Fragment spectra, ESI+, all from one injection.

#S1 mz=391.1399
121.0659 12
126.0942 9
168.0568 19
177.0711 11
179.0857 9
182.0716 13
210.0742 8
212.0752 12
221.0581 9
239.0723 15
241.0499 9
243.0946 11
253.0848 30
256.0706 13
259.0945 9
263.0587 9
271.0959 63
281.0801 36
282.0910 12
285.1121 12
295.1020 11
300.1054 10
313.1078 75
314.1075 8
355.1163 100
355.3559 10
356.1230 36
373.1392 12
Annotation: Ion C20H23O8+, likely [M+H]+ of C20H22O8; structure open. Retention time: 2.8 min.
Structure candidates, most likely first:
2-Glucosyl-3,4',5-trihydroxystilbene, OCC1OC(c2c(O)cc(O)cc2C=Cc2ccc(O)cc2)C(O)C(O)C1O as [M+H]+ 0.08
Torachrysone 8-O-Glucoside, COc1cc(OC2OC(CO)C(O)C(O)C2O)c2c(O)c(C(C)=O)c(C)cc2c1 as [M+H-H2O]+ 0.07
OCC1OC(c2c(O)cc(C=Cc3ccc(O)cc3)cc2O)C(O)C(O)C1O as [M+H]+ 0.04
something else 0.81
Peak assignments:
m/z 168.0568 C12H8O+•
m/z 179.0857 C14H11+
m/z 182.0716 C13H10O+•
m/z 241.0499 C14H9O4+
m/z 253.0848 C16H13O3+
m/z 256.0706 C15H12O4+•
m/z 259.0945 C15H15O4+
m/z 271.0959 C16H15O4+
m/z 281.0801 C17H13O4+
m/z 285.1121 C17H17O4+
m/z 313.1078 C18H17O5+
m/z 355.1163 C20H19O6+
m/z 356.1230 C20H20O6+•

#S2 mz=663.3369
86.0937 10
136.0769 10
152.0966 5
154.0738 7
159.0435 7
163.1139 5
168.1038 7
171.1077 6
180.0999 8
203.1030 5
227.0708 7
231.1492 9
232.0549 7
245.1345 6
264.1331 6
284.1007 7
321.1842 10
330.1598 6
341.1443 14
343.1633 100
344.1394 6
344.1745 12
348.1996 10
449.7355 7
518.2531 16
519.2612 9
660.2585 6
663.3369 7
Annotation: Ion C34H48N4NaO8+, likely [2M+Na]+ of C17H24N2O4; structure open. This ion alone may not settle the call. Retention time: 2.8 min.
Peak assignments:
m/z 159.0435 C10H7O2+
m/z 180.0999 C8H15NNaO2+
m/z 227.0708 C14H11O3+
m/z 231.1492 C14H19N2O+
m/z 245.1345 C10H22NaO5+
m/z 264.1331 C13H18N3O3+
m/z 321.1842 C22H25O2+
m/z 330.1598 C21H20N3O+
m/z 663.3369 precursor

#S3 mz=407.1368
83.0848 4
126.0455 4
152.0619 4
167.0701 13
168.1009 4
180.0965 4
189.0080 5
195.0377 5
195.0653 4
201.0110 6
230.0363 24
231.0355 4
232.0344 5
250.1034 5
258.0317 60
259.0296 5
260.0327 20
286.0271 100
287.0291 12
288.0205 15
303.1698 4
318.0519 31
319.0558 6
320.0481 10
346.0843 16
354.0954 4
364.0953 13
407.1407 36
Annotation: [M+H]+ of C20H23ClN2O5, probably Amlodipine metabolite M9, CCOC(=O)c1c(COCCN)nc(C)c(C(=O)OC)c1-c1ccccc1Cl. Likely class: Pyridines and derivatives. Retention time: 2.9 min.
Structure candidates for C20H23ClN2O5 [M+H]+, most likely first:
Amlodipine metabolite M9, CCOC(=O)c1c(COCCN)nc(C)c(C(=O)OC)c1-c1ccccc1Cl 0.87
something else 0.13
Peak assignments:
m/z 83.0848 C6H11+
m/z 167.0701 C9H11O3+
m/z 168.1009 C9H14NO2+
m/z 195.0653 C10H11O4+
m/z 201.0110 C12H6ClO+
m/z 230.0363 C13H9ClNO+
m/z 258.0317 C14H9ClNO2+
m/z 260.0327 C10H11ClNO5+
m/z 303.1698 C17H23N2O3+
m/z 318.0519 C16H13ClNO4+
m/z 346.0843 C18H17ClNO4+ (piece *Cc1nc(C)c(C(=O)OC)c(-c2ccccc2Cl)c1C(=O)OCC)
m/z 364.0953 C18H19ClNO5+

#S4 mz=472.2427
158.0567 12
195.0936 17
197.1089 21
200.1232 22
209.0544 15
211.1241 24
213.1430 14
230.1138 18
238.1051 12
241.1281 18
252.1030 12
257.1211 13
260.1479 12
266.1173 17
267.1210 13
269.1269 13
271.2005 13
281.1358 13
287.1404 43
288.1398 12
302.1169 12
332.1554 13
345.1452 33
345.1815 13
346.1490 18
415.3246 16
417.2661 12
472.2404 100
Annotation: Formula: undetermined. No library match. Retention time: 3.0 min.

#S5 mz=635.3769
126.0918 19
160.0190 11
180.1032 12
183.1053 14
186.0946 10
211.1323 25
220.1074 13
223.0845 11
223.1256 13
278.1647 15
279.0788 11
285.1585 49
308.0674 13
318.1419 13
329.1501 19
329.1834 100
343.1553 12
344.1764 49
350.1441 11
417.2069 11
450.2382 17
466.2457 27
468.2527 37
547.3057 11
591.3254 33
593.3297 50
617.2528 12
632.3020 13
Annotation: Neutral losses: C3H6 to 593.3297. Small ions: 126.0918 C7H12NO+. Formula: undetermined. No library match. Retention time: 3.0 min.

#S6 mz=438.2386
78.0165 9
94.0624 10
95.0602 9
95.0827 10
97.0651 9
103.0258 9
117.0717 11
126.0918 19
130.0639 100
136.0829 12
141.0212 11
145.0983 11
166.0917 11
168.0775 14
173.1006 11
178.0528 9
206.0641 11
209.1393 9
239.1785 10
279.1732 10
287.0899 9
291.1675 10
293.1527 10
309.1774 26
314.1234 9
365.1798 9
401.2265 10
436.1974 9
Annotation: Best ion formula, uncertain: C25H32N3O4+. A better scan would help confirm this. Retention time: 3.1 min.
Peak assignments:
m/z 95.0602 C5H7N2+
m/z 97.0651 C6H9O+
m/z 126.0918 C7H12NO+
m/z 130.0639 C9H8N+
m/z 239.1785 C18H23+
m/z 279.1732 C20H23O+
m/z 291.1675 C16H23N2O3+
m/z 293.1527 C20H21O2+

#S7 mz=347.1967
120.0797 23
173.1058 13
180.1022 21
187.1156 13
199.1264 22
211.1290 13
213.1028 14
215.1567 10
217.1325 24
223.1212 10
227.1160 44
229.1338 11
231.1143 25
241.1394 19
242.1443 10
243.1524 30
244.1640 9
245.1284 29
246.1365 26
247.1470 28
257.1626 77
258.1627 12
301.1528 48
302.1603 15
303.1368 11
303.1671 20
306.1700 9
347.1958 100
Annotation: Best ion formula, uncertain: C19H27N2O4+. A better scan would help confirm this. Retention time: 3.1 min.
Peak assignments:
m/z 120.0797 C8H10N+
m/z 173.1058 C11H13N2+
m/z 180.1022 C10H14NO2+
m/z 213.1028 C13H13N2O+
m/z 217.1325 C13H17N2O+
m/z 223.1212 C12H17NO3+•
m/z 227.1160 C14H15N2O+
m/z 229.1338 C14H17N2O+
m/z 245.1284 C14H17N2O2+
m/z 246.1365 C14H18N2O2+•
m/z 257.1626 C16H21N2O+
m/z 301.1528 C17H21N2O3+
m/z 302.1603 C17H22N2O3+•
m/z 306.1700 C17H24NO4+
m/z 347.1958 precursor

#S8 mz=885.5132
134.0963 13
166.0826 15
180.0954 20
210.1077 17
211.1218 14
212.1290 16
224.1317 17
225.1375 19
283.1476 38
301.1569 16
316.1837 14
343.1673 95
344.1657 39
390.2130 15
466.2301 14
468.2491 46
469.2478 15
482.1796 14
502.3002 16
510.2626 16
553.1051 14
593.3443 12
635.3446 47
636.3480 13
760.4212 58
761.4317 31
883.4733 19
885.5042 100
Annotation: Small ions: 134.0963 C9H12N+. Formula: undetermined. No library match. Retention time: 3.1 min.

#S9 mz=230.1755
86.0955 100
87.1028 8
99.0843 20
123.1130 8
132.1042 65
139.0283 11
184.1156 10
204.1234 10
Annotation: Ion C12H24NO3+, likely [M+H]+ of C12H23NO3; structure open. Likely class: Carboxylic acids and derivatives. A better scan would help confirm this. Retention time: 3.2 min.
Peak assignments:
m/z 86.0955 C5H12N+

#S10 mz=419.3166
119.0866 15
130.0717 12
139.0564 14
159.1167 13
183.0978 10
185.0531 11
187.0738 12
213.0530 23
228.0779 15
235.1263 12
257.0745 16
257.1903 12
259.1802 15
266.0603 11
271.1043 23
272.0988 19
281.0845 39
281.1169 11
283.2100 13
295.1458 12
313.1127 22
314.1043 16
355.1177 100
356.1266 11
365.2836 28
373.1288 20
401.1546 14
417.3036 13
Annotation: Best ion formula, uncertain: C26H43O4+. Much of the strong signal is not assigned to this ion. Retention time: 3.2 min.

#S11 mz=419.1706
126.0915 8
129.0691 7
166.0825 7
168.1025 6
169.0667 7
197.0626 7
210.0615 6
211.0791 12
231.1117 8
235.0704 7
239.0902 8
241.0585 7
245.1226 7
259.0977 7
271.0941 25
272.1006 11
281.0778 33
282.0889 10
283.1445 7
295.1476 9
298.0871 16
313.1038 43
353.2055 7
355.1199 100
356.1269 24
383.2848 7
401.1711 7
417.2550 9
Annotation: Tentative formulas, best first: C20H24FN4O5+, score 0.80. Top candidate: [M+H]+ of C20H23FN4O5. If C20H24FN4O5+: assigned ions: 355.1199 C18H16FN4O3+, 298.0871 C17H13FNO3+, 282.0889 C12H13FN3O4+, 272.1006 C14H14N3O3+, 245.1226 C9H17N4O4+, 241.0585 C13H9N2O3+, 239.0902 C12H15O5+, 169.0667 C9H10FO2+, 166.0825 C4H12N3O4+, 129.0691 C10H9+, 126.0915 C7H12NO+. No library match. Retention time: 3.2 min.

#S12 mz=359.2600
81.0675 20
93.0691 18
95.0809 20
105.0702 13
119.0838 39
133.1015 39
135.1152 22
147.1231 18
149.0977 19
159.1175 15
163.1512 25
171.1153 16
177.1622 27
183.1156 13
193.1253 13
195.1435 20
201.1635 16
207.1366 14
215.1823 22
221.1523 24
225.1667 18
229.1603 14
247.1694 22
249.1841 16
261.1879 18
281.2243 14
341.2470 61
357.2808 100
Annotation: Neutral losses: H2O to 341.2470. Small ions: 159.1175 C12H15+, 147.1231 C5H15N4O+, 133.1015 C10H13+, 105.0702 C8H9+, 93.0691 C7H9+. Formula: undetermined. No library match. Retention time: 3.2 min.

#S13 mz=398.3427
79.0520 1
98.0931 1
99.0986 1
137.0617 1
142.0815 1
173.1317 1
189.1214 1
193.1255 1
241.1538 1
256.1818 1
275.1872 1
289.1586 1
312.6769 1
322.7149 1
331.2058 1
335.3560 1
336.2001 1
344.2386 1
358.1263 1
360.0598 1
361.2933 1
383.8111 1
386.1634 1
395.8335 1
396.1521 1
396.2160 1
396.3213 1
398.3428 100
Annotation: Best ion formula, uncertain: C27H44NO+. Retention time: 3.4 min.

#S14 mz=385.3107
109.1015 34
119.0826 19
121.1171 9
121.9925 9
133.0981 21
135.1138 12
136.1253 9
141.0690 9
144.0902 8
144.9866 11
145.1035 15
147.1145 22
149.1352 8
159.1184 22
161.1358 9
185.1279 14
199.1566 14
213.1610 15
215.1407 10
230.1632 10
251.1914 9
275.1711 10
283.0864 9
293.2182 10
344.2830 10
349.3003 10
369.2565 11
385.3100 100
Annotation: Best ion formula, uncertain: C26H41O2+. Retention time: 3.4 min.

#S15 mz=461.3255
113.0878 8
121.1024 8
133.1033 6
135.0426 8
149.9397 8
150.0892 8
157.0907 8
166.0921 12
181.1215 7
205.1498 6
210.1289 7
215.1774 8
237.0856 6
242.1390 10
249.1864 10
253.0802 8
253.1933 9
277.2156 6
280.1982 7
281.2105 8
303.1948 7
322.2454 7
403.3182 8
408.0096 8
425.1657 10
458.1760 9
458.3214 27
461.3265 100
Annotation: Formula: undetermined. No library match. Retention time: 3.4 min.

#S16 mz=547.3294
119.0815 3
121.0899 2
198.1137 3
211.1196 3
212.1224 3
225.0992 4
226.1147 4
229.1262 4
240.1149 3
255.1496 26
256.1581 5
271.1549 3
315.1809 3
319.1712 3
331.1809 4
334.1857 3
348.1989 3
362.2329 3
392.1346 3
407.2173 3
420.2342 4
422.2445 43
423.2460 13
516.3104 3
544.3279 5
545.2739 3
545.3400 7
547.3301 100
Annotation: Ion C32H43N4O4+, likely [M+H]+ of C32H42N4O4; structure open. A better scan would help confirm this. Retention time: 3.5 min.
Peak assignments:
m/z 119.0815 C4H11N2O2+
m/z 255.1496 C16H19N2O+
m/z 256.1581 C16H20N2O+•
m/z 271.1549 C15H19N4O+
m/z 315.1809 C17H23N4O2+
m/z 331.1809 C22H23N2O+
m/z 362.2329 C21H32NO4+
m/z 547.3301 precursor

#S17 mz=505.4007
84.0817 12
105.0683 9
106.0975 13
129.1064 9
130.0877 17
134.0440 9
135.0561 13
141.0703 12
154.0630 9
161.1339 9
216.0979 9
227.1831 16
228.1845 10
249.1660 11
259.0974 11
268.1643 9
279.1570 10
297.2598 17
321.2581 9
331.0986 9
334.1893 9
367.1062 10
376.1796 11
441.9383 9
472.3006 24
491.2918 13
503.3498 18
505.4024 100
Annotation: Best ion formula, uncertain: C30H53N2O4+. A better scan would help confirm this. Retention time: 3.5 min.

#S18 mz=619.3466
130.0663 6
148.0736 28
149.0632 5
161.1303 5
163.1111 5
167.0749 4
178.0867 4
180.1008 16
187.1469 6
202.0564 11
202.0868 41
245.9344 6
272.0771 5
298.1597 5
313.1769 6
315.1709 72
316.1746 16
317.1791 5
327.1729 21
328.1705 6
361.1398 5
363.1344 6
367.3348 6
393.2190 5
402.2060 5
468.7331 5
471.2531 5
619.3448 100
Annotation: [M+Na]+ of C33H48N4O6, probably Stercobilinogen, CCC1C(=O)NC(Cc2[nH]c(Cc3[nH]c(CC4NC(=O)C(C)C4CC)c(C)c3CCC(=O)O)c(CCC(=O)O)c2C)C1C. A better scan would help confirm this. Retention time: 3.6 min.
Structure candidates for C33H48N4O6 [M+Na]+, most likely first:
Stercobilinogen, CCC1C(=O)NC(Cc2[nH]c(Cc3[nH]c(CC4NC(=O)C(C)C4CC)c(C)c3CCC(=O)O)c(CCC(=O)O)c2C)C1C 0.72
something else 0.28
Peak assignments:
m/z 148.0736 C7H11NNaO+
m/z 163.1111 C11H15O+
m/z 178.0867 C10H12NO2+
m/z 180.1008 C10H14NO2+
m/z 187.1469 C14H19+
m/z 202.0868 C12H12NO2+
m/z 272.0771 C15H11N3NaO+
m/z 363.1344 C21H19N2O4+
m/z 402.2060 C26H28NO3+
m/z 619.3448 precursor

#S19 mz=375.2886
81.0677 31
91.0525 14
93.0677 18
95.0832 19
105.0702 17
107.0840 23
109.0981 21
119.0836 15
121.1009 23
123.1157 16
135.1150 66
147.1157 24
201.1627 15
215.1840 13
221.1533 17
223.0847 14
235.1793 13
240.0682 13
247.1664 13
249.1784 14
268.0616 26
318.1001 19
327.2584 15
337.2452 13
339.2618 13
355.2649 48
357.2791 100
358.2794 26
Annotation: Ion formula C24H39O3+; adduct and structure open. Much of the strong signal is not assigned to this ion. Retention time: 3.7 min.

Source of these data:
Source: Homo sapiens
Mass spectrometer: maXis
Clinical group: liver cirrhosis
Method: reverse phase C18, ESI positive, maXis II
Extract: methanol-water (1:1)
Material: feces
Data set: twin study
Keywords: fecal, NAFLD, twins
MassIVE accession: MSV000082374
